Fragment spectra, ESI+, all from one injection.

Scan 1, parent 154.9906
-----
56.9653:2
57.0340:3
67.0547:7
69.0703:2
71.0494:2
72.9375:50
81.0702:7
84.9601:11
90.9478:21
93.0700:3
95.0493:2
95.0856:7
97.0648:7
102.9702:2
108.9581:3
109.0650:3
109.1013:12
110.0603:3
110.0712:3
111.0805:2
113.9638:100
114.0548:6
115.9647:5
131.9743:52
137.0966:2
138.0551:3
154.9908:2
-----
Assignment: Reads as inorganic or metal-containing ion. (p = 0.80). Eluted at 3.1 min.

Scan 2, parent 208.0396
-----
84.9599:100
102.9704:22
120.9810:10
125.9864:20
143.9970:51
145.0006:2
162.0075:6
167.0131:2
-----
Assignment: Reads as calcium adduct ion (CaC7H10N3O2+). (p = 0.80). Eluted at 3.3 min.

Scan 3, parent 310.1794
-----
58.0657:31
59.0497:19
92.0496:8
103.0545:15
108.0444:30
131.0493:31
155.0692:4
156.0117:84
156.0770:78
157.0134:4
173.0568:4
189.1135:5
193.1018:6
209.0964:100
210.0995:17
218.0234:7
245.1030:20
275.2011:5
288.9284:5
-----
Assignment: Low-mass fragments fit 103.0545 C8H7+, 92.0496 C6H6N+, 59.0497 C3H7O+, 58.0657 C3H8N+. Ranked ion formulas (unconfirmed): C12H28N3O4S+ 0.38. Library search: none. Eluted at 3.1 min.

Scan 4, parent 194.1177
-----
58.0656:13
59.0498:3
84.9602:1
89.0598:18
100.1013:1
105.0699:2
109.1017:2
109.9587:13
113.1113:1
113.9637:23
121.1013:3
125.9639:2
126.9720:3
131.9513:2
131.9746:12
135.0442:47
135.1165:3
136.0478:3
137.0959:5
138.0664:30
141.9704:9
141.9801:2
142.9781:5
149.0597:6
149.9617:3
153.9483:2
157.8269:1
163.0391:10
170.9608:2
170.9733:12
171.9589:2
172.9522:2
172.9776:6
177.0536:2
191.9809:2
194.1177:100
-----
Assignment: Ion formula probably C11H16NO2+. This scan alone may not settle the call. Eluted at 3.4 min.

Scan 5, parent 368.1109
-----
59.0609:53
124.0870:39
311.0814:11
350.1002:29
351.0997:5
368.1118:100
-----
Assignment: Precursor loses H2O to 350.1002. Low-mass fragments fit 59.0609 C2H7N2+. Ranked ion formulas (unconfirmed): C12H22N3O8S+ 0.18. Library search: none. Eluted at 3.1 min.

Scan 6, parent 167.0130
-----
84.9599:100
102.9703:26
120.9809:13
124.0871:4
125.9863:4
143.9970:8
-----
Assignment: Reads as inorganic or metal-containing ion. (p = 0.80). Eluted at 3.2 min.

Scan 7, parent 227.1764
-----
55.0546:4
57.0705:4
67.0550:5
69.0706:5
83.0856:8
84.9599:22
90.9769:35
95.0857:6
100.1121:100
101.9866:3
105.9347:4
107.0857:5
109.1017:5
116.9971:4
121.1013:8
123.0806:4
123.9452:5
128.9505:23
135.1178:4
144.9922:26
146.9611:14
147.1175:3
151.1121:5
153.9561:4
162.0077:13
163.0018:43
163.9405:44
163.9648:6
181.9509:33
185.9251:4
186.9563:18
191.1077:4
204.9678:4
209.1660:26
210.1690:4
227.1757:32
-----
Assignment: Ion formula probably C12H23N2O2+. Much of the strong signal is not assigned to this ion. Eluted at 3.3 min.

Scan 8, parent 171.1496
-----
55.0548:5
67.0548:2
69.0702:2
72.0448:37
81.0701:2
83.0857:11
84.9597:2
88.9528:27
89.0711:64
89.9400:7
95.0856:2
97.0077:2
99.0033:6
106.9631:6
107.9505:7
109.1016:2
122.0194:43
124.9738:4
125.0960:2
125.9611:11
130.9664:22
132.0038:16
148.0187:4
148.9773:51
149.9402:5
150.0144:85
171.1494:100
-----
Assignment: Composition C9H19N2O+; not identified further. This scan alone may not settle the call. Much of the strong signal is not assigned to this ion. Eluted at 3.2 min.

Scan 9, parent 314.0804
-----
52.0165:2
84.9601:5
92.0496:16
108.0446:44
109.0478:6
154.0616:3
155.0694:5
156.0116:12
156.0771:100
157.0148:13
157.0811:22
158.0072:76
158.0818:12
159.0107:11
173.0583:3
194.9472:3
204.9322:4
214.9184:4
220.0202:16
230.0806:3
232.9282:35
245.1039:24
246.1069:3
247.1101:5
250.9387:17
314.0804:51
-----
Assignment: Low-mass fragments fit 158.0818 C7H12NO3+, 92.0496 C6H6N+. No formula scored well. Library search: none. Eluted at 3.3 min.

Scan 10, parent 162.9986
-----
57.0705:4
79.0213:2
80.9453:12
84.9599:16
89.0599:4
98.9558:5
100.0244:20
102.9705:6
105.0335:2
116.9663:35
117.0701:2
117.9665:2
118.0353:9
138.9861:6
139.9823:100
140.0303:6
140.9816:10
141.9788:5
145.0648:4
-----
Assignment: Reads as inorganic or metal-containing ion. (p = 0.80). Eluted at 3.3 min.

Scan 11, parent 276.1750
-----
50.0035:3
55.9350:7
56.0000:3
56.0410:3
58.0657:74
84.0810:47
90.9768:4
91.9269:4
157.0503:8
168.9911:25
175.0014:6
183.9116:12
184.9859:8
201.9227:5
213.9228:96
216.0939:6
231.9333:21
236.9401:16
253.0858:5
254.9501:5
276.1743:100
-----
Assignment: Ion formula probably C20H22N+. Eluted at 3.3 min.

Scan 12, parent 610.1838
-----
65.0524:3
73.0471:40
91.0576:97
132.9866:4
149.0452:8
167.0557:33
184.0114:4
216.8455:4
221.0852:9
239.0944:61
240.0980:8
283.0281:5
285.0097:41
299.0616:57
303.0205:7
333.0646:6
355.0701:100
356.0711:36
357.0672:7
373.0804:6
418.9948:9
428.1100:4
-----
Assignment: Reads as siloxane background ion. (p = 0.95). Eluted at 3.4 min.

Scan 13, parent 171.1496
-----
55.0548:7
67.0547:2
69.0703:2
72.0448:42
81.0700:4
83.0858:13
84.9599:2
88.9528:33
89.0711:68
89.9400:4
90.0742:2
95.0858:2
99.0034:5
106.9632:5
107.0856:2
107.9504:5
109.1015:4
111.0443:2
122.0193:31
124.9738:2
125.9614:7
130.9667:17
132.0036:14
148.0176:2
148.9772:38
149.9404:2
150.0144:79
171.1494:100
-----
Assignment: Composition C9H19N2O+; not identified further. This scan alone may not settle the call. Eluted at 3.4 min.

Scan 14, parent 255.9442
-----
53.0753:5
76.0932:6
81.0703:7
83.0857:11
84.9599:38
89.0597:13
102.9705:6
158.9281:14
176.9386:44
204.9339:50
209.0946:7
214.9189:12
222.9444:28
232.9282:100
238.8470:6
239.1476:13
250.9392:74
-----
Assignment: Reads as inorganic or metal-containing ion. (p = 0.80). Eluted at 3.3 min.

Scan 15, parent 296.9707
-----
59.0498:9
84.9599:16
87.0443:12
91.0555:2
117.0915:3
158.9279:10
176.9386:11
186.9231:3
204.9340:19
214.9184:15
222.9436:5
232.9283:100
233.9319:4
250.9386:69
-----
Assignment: Reads as inorganic or metal-containing ion. (p = 0.80). Eluted at 3.0 min.

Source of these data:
Acquired on: Q Exactive
Preparation in this study: C18 reversed-phase UHPLC, Thermo Q Exactive, positive mode LC-MS/MS.
Material: standard mix
Method: C18 RP UHPLC, positive LC-MS/MS, Q Exactive
Run type: standard
Project: Kulomo-related molecule 94NPD1
Keywords: kulomo, metabolite
